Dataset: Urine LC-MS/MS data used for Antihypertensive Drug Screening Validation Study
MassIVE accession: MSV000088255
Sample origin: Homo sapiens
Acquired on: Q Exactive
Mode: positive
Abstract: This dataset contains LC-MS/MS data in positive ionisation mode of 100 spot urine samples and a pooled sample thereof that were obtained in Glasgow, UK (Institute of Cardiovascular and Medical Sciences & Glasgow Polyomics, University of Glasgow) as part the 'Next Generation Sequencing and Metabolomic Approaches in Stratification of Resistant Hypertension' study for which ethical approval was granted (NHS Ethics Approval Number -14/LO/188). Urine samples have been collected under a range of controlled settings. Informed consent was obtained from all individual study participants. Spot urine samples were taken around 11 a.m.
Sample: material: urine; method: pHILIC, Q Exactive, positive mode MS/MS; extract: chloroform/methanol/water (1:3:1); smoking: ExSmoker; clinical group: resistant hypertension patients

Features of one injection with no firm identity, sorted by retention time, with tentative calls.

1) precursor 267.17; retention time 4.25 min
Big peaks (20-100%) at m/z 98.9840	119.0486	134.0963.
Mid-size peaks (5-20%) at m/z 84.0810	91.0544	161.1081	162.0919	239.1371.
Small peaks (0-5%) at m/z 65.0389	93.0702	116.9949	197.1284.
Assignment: Low-mass fragments fit 134.0963 C9H12N+, 91.0544 C7H7+, 84.0810 C5H10N+.

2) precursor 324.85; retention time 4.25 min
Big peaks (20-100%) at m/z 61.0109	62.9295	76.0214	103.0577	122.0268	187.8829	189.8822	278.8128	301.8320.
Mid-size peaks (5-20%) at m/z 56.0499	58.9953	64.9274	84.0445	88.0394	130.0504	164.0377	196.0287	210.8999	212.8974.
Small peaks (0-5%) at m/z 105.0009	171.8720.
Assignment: Reads as inorganic or metal-containing ion. A better scan would help confirm this. (p = 0.78)

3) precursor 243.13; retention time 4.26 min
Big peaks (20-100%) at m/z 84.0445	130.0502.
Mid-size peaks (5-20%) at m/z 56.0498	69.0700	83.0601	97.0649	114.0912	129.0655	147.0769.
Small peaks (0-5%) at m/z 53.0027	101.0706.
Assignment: Low-mass fragments fit 114.0912 C6H12NO+, 69.0700 C5H9+, 56.0498 C3H6N+.

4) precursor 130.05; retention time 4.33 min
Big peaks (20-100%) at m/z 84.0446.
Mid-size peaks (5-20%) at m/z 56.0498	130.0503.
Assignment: Low-mass fragments fit 84.0446 C4H6NO+, 56.0498 C3H6N+.

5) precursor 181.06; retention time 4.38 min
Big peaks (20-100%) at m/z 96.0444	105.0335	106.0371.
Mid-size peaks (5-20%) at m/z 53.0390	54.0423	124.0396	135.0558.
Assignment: Low-mass fragments fit 124.0396 C6H6NO2+, 96.0444 C5H6NO+, 53.0390 C4H5+.

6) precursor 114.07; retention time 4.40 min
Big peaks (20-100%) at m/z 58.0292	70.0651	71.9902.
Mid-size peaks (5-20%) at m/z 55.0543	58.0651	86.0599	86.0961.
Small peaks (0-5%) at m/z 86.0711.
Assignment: Not annotated.

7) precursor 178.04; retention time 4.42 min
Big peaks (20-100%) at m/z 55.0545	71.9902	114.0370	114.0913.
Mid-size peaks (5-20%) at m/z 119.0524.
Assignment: No annotation.

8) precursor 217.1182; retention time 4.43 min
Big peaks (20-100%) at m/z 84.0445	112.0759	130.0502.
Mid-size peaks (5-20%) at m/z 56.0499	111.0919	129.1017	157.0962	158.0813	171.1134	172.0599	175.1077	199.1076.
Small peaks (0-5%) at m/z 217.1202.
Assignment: Low-mass fragments fit 158.0813 C7H12NO3+, 130.0502 C5H8NO3+, 129.1017 C6H13N2O+, 112.0759 C6H10NO+, 111.0919 C6H11N2+, 84.0445 C4H6NO+, 56.0499 C3H6N+.

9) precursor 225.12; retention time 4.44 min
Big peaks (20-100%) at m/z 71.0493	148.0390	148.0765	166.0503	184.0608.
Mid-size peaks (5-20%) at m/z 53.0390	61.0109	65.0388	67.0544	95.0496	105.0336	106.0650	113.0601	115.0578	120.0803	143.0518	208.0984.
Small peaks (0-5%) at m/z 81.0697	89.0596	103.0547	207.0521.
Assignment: Low-mass fragments fit 113.0601 C6H9O2+, 71.0493 C4H7O+, 67.0544 C5H7+, 53.0390 C4H5+.

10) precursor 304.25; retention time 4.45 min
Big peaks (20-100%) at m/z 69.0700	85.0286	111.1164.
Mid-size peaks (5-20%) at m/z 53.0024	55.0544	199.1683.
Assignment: Low-mass fragments fit 111.1164 C8H15+, 85.0286 C4H5O2+, 69.0700 C5H9+, 55.0544 C4H7+.

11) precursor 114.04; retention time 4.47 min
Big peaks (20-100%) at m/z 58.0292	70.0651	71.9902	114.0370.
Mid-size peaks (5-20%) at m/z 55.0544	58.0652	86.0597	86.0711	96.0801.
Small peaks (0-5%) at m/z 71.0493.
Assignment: No annotation.

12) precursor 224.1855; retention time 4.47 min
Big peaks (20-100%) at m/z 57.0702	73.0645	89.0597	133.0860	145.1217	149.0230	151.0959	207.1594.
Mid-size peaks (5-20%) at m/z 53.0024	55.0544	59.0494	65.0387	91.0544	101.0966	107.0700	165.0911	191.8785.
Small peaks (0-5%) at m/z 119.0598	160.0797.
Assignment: Low-mass fragments fit 107.0700 C4H11O3+.

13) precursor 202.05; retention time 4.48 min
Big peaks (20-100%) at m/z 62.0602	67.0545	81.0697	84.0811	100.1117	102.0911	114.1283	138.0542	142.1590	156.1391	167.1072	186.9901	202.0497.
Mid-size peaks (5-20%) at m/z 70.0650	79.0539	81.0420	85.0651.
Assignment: Low-mass fragments fit 62.0602 C2H8NO+.

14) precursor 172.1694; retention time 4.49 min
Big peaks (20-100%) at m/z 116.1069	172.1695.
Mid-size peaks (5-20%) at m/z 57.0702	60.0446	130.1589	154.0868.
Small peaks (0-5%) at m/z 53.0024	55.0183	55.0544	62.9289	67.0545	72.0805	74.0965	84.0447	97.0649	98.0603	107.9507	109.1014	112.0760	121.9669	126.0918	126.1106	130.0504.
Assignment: Low-mass fragments fit 130.1589 C8H20N+, 116.1069 C6H14NO+, 74.0965 C4H12N+, 60.0446 C2H6NO+, 57.0702 C4H9+, 55.0544 C4H7+.

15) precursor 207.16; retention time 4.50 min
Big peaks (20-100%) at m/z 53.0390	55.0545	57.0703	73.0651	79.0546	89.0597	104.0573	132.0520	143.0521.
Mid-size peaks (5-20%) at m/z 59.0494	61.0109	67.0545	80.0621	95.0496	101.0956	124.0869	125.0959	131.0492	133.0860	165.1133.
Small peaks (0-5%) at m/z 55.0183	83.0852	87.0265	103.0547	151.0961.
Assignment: Low-mass fragments fit 165.1133 C8H13N4+, 133.0860 C6H13O3+, 124.0869 C6H10N3+, 101.0956 C6H13O+, 89.0597 C4H9O2+, 73.0651 C4H9O+, 59.0494 C3H7O+, 57.0703 C4H9+.

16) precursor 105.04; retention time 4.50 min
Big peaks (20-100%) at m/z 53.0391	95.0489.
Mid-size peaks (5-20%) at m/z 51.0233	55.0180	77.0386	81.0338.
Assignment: Unassigned.
